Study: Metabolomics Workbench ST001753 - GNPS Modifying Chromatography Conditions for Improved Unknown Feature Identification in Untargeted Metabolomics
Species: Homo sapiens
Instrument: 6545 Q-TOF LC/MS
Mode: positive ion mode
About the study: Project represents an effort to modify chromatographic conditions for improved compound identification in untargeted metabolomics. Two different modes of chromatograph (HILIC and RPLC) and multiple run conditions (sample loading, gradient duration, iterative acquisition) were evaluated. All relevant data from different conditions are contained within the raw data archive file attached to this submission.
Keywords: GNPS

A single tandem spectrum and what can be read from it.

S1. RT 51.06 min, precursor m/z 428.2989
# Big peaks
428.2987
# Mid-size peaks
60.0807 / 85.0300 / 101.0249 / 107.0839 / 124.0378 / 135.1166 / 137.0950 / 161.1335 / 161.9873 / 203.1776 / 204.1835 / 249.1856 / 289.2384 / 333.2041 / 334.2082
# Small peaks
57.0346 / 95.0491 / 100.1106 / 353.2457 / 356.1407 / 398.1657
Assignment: By mass alone: 135.1166 C10H15+, 95.0491 C6H7O+, 60.0807 C3H10N+. No formula scored well. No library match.
